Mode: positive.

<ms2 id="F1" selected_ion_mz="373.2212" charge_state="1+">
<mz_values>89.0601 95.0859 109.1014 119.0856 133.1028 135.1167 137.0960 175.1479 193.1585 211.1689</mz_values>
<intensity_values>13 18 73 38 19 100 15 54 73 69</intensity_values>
<assignment>"C4H9O2+" "C7H11+" "C8H13+" "C9H11+" "" "C10H15+" "C9H13O+" "C13H19+" "C13H21O+" "C13H23O2+"</assignment>
</ms2>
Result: C19H33O7+; most likely C19H32O7 as [M+H]+. No structure assigned. Likely class: Fatty Acyls. Retention time: 2.8 min.
Candidates for C19H32O7 [M+H]+, with the chance of each: CC1=CC(=O)CC(C)(C)C1CCC(C)OC1OC(CO)C(O)C(O)C1O, p=0.12; other, p=0.88

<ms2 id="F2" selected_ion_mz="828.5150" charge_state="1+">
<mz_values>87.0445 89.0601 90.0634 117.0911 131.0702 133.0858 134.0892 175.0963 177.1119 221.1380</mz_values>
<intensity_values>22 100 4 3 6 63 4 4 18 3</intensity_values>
<assignment>"C4H7O2+" "C4H9O2+ (*CCOCCO)" "" "" "C6H11O3+" "" "" "C8H15O4+" "" ""</assignment>
</ms2>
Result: Likely OCCOCCOCCOCCOCCOCCOCCOCCOCCOCCOCCOCCOCCOCCOCCOCCOCCOCCO (C36H74O19, [M+NH4]+). Likely class: Organooxygen compounds. Retention time: 2.8 min.
Candidates for C36H74O19 [M+NH4]+, with the chance of each: OCCOCCOCCOCCOCCOCCOCCOCCOCCOCCOCCOCCOCCOCCOCCOCCOCCOCCO, p=0.70; other, p=0.30

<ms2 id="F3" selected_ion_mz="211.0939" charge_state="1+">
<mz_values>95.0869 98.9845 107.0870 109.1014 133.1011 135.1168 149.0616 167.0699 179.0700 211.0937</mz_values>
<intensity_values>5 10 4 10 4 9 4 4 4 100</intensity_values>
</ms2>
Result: Ion formula probably C9H16NaO4+. A better scan would help confirm this. Retention time: 2.8 min.

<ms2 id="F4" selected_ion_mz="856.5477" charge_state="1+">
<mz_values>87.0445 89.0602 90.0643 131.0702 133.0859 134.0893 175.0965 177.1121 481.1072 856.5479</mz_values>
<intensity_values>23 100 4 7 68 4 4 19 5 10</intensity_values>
<assignment>"C4H7O2+" "C4H9O2+" "" "C6H11O3+" "" "" "C8H15O4+" "" "" "C38H82NO19+ precursor"</assignment>
</ms2>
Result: Ion formula probably C38H82NO19+. Likely class: Organooxygen compounds. Retention time: 2.8 min.
Candidates for C38H78O19 [M+NH4]+, with the chance of each: CCC(CO)(COCCOCCOCCOCCOCCOCCOCCOCCO)COCCOCCOCCOCCOCCOCCOCCOCCO (in silico), p=0.08; OCCOCCOCCOCCOCCOCCOCCOCCOCCCCOCCOCCOCCOCCOCCOCCOCCOCCOCCO, p=0.04; other, p=0.88

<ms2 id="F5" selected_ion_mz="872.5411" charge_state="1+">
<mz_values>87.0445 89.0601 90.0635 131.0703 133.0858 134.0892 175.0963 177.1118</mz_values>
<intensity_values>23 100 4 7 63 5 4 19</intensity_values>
<assignment>"C4H7O2+" "C4H9O2+ (*CCOCCO)" "" "C6H11O3+" "" "" "" ""</assignment>
</ms2>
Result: Likely OCCOCCOCCOCCOCCOCCOCCOCCOCCOCCOCCOCCOCCOCCOCCOCCOCCOCCOCCO (C38H78O20, [M+NH4]+). Likely class: Organooxygen compounds. Retention time: 2.9 min.
Candidates for C38H78O20 [M+NH4]+, with the chance of each: OCCOCCOCCOCCOCCOCCOCCOCCOCCOCCOCCOCCOCCOCCOCCOCCOCCOCCOCCO, p=0.73; other, p=0.27

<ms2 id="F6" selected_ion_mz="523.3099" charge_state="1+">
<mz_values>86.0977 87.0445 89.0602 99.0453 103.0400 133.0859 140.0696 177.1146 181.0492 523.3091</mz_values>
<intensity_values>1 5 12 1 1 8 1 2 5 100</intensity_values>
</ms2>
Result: Small ions: 89.0602 C4H9O2+, 87.0445 C4H7O2+. Possible markers: 89.0602 (polyethylene glycol unit). Retention time: 2.9 min.

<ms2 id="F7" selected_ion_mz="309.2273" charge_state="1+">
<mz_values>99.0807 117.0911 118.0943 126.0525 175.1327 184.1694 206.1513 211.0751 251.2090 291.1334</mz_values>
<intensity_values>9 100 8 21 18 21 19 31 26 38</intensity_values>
<assignment>"C6H11O+" "C6H13O2+" "" "" "C9H19O3+" "" "" "" "" ""</assignment>
</ms2>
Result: C15H33O6+; most likely C15H32O6 as [M+H]+. No structure assigned. Likely class: Organooxygen compounds. A better scan would help confirm this. Retention time: 2.9 min.
Candidates for C15H32O6 [M+H]+, with the chance of each: PPG (5), CC(O)COC(C)COC(C)COC(C)COC(C)CO, p=0.24; OCCCOCCCOCCCOCCCOCCCO, p=0.05; CC(O)COCC(C)OC(C)COCC(C)OC(C)CO, p=0.03; other, p=0.68

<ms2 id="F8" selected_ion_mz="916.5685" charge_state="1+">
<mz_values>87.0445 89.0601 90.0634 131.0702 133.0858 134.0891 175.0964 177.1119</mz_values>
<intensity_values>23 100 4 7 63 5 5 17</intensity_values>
<assignment>"C4H7O2+" "C4H9O2+ (*CCOCCO)" "" "C6H11O3+" "" "" "C8H15O4+" ""</assignment>
</ms2>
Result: Likely OCCOCCOCCOCCOCCOCCOCCOCCOCCOCCOCCOCCOCCOCCOCCOCCOCCOCCOCCOCCO (C40H82O21, [M+NH4]+). Likely class: Organooxygen compounds. Retention time: 2.9 min.
Candidates for C40H82O21 [M+NH4]+, with the chance of each: OCCOCCOCCOCCOCCOCCOCCOCCOCCOCCOCCOCCOCCOCCOCCOCCOCCOCCOCCOCCO, p=0.77; other, p=0.23

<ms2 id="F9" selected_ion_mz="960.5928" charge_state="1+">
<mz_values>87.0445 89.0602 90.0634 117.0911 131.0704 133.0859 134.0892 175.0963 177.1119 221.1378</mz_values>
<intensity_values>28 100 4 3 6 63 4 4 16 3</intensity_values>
<assignment>"C4H7O2+" "C4H9O2+ (*CCOCCO)" "" "" "C6H11O3+" "" "" "C8H15O4+" "" ""</assignment>
</ms2>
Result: Likely OCCOCCOCCOCCOCCOCCOCCOCCOCCOCCOCCOCCOCCOCCOCCOCCOCCOCCOCCOCCOCCO (C42H86O22, [M+NH4]+). Likely class: Organooxygen compounds. Retention time: 2.9 min.
Candidates for C42H86O22 [M+NH4]+, with the chance of each: OCCOCCOCCOCCOCCOCCOCCOCCOCCOCCOCCOCCOCCOCCOCCOCCOCCOCCOCCOCCOCCO, p=0.77; other, p=0.23

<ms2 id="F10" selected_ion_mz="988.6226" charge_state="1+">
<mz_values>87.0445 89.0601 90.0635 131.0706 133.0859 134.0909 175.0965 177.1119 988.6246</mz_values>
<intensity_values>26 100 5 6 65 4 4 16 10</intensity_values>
<assignment>"C4H7O2+" "C4H9O2+" "" "C6H11O3+" "" "" "C8H15O4+" "" "C44H94NO22+ precursor"</assignment>
</ms2>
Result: Ion formula probably C44H94NO22+. Retention time: 2.9 min.
Candidates for C44H90O22 [M+NH4]+, with the chance of each: OCCOCCOCCOCCOCCOCCOCCOCCOCCOCCOCCCCOCCOCCOCCOCCOCCOCCOCCOCCOCCOCCO, p=0.08; CCOCCOCCOCCOCCOCCOCCOCCOCCOCCOCCOCCOCCOCCOCCOCCOCCOCCOCCOCCOCCOCCO (in silico), p=0.08; other, p=0.84

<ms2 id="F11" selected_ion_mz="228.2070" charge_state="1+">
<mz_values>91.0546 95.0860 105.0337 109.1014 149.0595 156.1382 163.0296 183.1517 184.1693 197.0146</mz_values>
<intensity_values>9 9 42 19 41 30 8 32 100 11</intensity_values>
<assignment>"C7H7+" "C7H11+" "C7H5O+" "C8H13+" "" "C9H18NO+ (loss of C3H8N2)" "" "" "C11H22NO+ (loss of CH4N2)" ""</assignment>
</ms2>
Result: Ion formula probably C12H26N3O+. A better scan would help confirm this. Retention time: 2.9 min.

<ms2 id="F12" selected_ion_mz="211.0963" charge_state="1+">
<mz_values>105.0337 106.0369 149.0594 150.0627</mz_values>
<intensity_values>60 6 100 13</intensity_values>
<assignment>"C7H5O+ benzoyl" "" "C9H9O2+ (*CCOC(=O)c1ccccc1)" ""</assignment>
</ms2>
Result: Likely 2-(2-Hydroxyethoxy)ethyl benzoate, O=C(OCCOCCO)c1ccccc1 (C11H14O4, [M+H]+). Likely class: Benzene and substituted derivatives. Retention time: 3.0 min.
Candidates for C11H14O4 [M+H]+, with the chance of each: 2-(2-Hydroxyethoxy)ethyl benzoate, O=C(OCCOCCO)c1ccccc1, p=0.76; other, p=0.24

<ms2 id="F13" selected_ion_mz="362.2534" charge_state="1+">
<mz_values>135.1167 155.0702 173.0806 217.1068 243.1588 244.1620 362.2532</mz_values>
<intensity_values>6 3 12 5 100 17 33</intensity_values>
<assignment>"C10H15+" "" "C8H13O4+" "C10H17O5+" "C13H23O4+" "" "C18H36NO6+ precursor"</assignment>
</ms2>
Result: C18H36NO6+; most likely C18H32O6 as [M+NH4]+. No structure assigned. A better scan would help confirm this. Retention time: 3.0 min.

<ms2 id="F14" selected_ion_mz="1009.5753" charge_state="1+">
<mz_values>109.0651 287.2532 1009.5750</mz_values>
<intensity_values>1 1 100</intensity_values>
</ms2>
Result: Ion formula probably C44H90NaO23+. Another ion of the same compound would help confirm this. Retention time: 3.0 min.

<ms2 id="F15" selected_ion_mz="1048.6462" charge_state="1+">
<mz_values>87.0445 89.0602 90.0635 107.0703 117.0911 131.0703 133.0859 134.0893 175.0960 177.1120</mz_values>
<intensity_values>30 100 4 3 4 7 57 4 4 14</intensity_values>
<assignment>"C4H7O2+" "C4H9O2+" "" "" "C6H13O2+" "C6H11O3+" "" "" "C8H15O4+" ""</assignment>
</ms2>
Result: [M+NH4]+ of C46H94O24; best candidate, uncertain: OCCOCCOCCOCCOCCOCCOCCOCCOCCOCCOCCOCCOCCOCCOCCOCCOCCOCCOCCOCCOCCOCCOCCO. Retention time: 3.0 min.
Candidates for C46H94O24 [M+NH4]+, with the chance of each: OCCOCCOCCOCCOCCOCCOCCOCCOCCOCCOCCOCCOCCOCCOCCOCCOCCOCCOCCOCCOCCOCCOCCO, p=0.67; other, p=0.33

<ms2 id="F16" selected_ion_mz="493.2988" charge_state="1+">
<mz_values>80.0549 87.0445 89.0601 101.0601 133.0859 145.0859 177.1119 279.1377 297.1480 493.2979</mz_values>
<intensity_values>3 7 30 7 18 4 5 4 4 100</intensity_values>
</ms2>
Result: Small ions: 145.0859 C7H13O3+, 101.0601 C5H9O2+, 89.0601 C4H9O2+, 87.0445 C4H7O2+. Possible markers: 89.0601 (polyethylene glycol unit). Retention time: 3.0 min.

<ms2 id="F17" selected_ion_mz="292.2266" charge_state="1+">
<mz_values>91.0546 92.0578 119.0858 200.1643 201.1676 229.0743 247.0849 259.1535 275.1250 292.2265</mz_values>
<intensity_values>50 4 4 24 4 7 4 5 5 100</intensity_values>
<assignment>"C7H7+" "" "C9H11+" "C11H22NO2+ (loss of C7H8)" "" "" "" "" "" "C18H30NO2+ precursor"</assignment>
</ms2>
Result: C18H30NO2+; most likely C18H30NO2 as [M]+. No structure assigned. Retention time: 3.1 min.
Candidates for C18H30NO2 [M]+, with the chance of each: C[N+](C)(CCCCCCCCC(=O)O)Cc1ccccc1 (in silico), p=0.21; other, p=0.79

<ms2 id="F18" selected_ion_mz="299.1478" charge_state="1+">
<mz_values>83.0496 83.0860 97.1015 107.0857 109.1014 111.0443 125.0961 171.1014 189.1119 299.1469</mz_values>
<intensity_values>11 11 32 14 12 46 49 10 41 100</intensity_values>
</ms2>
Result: Formula candidates: C15H23O6+ (81% of fragment height). Top candidate: [M+H]+ of C15H22O6. Under C15H23O6+: fragment formulas: 189.1119 C9H17O4+, 171.1014 C9H15O3+, 125.0961 C8H13O+, 111.0443 C6H7O2+, 109.1014 C8H13+, 107.0857 C8H11+, 97.1015 C7H13+, 83.0860 C6H11+, 83.0496 C5H7O+. Retention time: 3.1 min.

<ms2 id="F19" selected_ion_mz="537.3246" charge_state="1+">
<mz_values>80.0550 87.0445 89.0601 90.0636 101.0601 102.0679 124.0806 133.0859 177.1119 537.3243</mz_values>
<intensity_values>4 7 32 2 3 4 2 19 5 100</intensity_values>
<assignment>"" "C4H7O2+" "C4H9O2+" "" "C5H9O2+" "" "" "" "" "C24H50NaO11+ precursor"</assignment>
</ms2>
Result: Ion formula probably C24H50NaO11+. Another ion of the same compound would help confirm this. Retention time: 3.1 min.

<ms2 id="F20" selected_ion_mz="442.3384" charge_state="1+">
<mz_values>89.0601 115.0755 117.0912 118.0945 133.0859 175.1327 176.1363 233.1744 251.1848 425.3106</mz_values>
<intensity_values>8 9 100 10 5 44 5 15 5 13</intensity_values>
<assignment>"C4H9O2+" "C6H11O2+" "C6H13O2+" "" "" "C9H19O3+" "" "C12H25O4+" "C12H27O5+" "C21H45O8+ (loss of NH3)"</assignment>
</ms2>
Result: [M+NH4]+ of C21H44O8; probably PPG (7), CC(O)COC(C)COC(C)COC(C)COC(C)COC(C)COC(C)CO or a near isomer. Likely class: Organooxygen compounds. Retention time: 3.6 min.
Candidates for C21H44O8 [M+NH4]+, with the chance of each: PPG (7), CC(O)COC(C)COC(C)COC(C)COC(C)COC(C)COC(C)CO, p=0.43; OCCCOCCCOCCCOCCCOCCCOCCCOCCCO, p=0.10; CC(O)COCC(C)OCC(C)OCC(C)OCC(C)OCC(C)OCC(C)O, p=0.07; other, p=0.40

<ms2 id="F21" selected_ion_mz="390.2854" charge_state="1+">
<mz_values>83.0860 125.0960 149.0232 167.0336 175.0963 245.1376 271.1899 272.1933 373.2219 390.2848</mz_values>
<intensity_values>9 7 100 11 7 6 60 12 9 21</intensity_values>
<assignment>"C6H11+" "C8H13O+" "C8H5O3+" "C8H7O4+" "C8H15O4+" "" "C15H27O4+" "" "" "C20H40NO6+ precursor"</assignment>
</ms2>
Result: Ion formula probably C20H40NO6+. A better scan would help confirm this. Retention time: 3.6 min.

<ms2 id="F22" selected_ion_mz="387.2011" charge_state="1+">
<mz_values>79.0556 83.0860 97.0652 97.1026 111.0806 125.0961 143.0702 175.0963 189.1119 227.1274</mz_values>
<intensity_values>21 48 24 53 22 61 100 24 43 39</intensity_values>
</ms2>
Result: Small ions: 125.0961 C8H13O+, 111.0806 C7H11O+, 97.0652 C6H9O+, 83.0860 C6H11+. Retention time: 3.6 min.

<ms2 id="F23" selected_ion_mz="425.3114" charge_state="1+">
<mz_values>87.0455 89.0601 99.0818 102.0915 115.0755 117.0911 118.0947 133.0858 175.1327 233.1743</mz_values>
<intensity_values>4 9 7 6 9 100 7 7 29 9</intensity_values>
<assignment>"" "C4H9O2+" "" "" "C6H11O2+" "C6H13O2+" "" "" "C9H19O3+" "C12H25O4+"</assignment>
</ms2>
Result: [M+H]+ of C21H44O8; best candidate, uncertain: PPG (7), CC(O)COC(C)COC(C)COC(C)COC(C)COC(C)COC(C)CO. Likely class: Organooxygen compounds. A better scan would help confirm this. Retention time: 3.6 min.
Candidates for C21H44O8 [M+H]+, with the chance of each: PPG (7), CC(O)COC(C)COC(C)COC(C)COC(C)COC(C)COC(C)CO, p=0.62; CC(O)COCC(C)OCC(C)OCC(C)OCC(C)OCC(C)OCC(C)O, p=0.06; OCCCOCCCOCCCOCCCOCCCOCCCOCCCO, p=0.05; other, p=0.27

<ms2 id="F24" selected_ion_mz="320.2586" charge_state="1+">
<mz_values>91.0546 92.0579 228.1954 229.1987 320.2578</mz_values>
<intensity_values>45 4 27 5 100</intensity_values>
<assignment>"C7H7+" "" "C13H26NO2+ (loss of C7H8)" "" "C20H34NO2+ precursor"</assignment>
</ms2>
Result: C20H34NO2+; most likely C20H34NO2 as [M]+. No structure assigned. Retention time: 3.6 min.
Candidates for C20H34NO2 [M]+, with the chance of each: C[N+](C)(CCCCCCCCCCC(=O)O)Cc1ccccc1 (in silico), p=0.16; COC(=O)CCCCCCCCC[N+](C)(C)Cc1ccccc1 (in silico), p=0.03; other, p=0.81

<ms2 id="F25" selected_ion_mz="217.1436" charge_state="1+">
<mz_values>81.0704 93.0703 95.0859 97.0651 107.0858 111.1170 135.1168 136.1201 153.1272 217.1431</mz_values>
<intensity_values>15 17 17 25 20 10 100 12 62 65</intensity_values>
<assignment>"C6H9+" "C7H9+" "C7H11+" "C6H9O+" "C8H11+" "C8H15+" "C10H15+ (loss of CH6O4)" "" "C10H17O+ (loss of CH2O2 + H2O)" "C11H21O4+ precursor"</assignment>
</ms2>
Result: Likely Undecanedioic acid, O=C(O)CCCCCCCCCC(=O)O (C11H20O4, [M+H]+). Likely class: Fatty Acyls. Retention time: 3.6 min.
Candidates for C11H20O4 [M+H]+, with the chance of each: Undecanedioic acid, O=C(O)CCCCCCCCCC(=O)O, p=0.76; other, p=0.24

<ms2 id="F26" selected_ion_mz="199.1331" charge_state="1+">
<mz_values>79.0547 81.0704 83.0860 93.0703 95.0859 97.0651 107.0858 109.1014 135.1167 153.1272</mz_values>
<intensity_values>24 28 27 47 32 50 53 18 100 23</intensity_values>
<assignment>"C6H7+" "C6H9+" "C6H11+" "C7H9+" "C7H11+" "C6H9O+" "C8H11+ (loss of C3H8O3)" "C8H13+ (loss of C3H6O3)" "C10H15+ (loss of CH2O2 + H2O)" "C10H17O+ (loss of CH2O2)"</assignment>
</ms2>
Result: C11H19O3+; most likely C11H18O3 as [M+H]+. No structure assigned. Retention time: 3.6 min.

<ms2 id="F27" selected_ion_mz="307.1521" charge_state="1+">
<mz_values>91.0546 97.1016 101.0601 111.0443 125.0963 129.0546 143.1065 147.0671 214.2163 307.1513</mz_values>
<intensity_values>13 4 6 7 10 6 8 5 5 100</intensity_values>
<assignment>"C7H7+" "C7H13+" "C5H9O2+" "C6H7O2+" "C8H13O+" "C6H9O3+" "C8H15O2+" "" "" "C15H24NaO5+ precursor"</assignment>
</ms2>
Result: Ion formula probably C15H24NaO5+. Another ion of the same compound would help confirm this. Retention time: 3.6 min.

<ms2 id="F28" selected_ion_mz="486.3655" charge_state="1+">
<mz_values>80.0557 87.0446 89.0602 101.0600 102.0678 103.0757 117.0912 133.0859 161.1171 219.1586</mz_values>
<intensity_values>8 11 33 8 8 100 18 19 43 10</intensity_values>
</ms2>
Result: Small ions: 117.0912 C6H13O2+, 103.0757 C5H11O2+, 101.0600 C5H9O2+, 89.0602 C4H9O2+, 87.0446 C4H7O2+. Possible markers: 89.0602 (polyethylene glycol unit). Retention time: 3.7 min.

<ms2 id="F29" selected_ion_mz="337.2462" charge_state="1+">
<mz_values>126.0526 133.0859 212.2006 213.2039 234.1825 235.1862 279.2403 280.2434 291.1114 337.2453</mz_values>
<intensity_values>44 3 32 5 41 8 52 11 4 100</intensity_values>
<assignment>"C4H9NNaO2+" "" "C13H26NO+ (*CCCNC(=O)CCCCCCCCC)" "" "C13H25NNaO+" "" "C15H32N2NaO+ (*[N+](C)(C)CCCNC(=O)CCCCCCCCC)" "" "" "C17H34N2NaO3+ precursor"</assignment>
</ms2>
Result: Likely 2-[3-(decanoylamino)propyl-dimethylazaniumyl]acetate, CCCCCCCCCC(=O)NCCC[N+](C)(C)CC(=O)[O-] (C17H34N2O3, [M+Na]+). Retention time: 3.7 min.
Candidates for C17H34N2O3 [M+Na]+, with the chance of each: 2-[3-(decanoylamino)propyl-dimethylazaniumyl]acetate, CCCCCCCCCC(=O)NCCC[N+](C)(C)CC(=O)[O-], p=0.70; other, p=0.30

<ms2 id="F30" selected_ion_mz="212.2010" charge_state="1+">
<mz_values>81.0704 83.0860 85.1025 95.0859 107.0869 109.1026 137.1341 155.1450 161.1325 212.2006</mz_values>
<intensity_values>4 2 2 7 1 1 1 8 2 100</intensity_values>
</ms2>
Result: Ion formula probably C13H26NO+. May be an in-source fragment. Retention time: 3.7 min.

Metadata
Listed for the study as a whole: Homo sapiens, environmental samples
Instrument: Orbitrap (Q-Exactive)
Preparation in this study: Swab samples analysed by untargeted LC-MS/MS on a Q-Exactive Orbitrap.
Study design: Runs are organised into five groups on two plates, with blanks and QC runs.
Material: swab
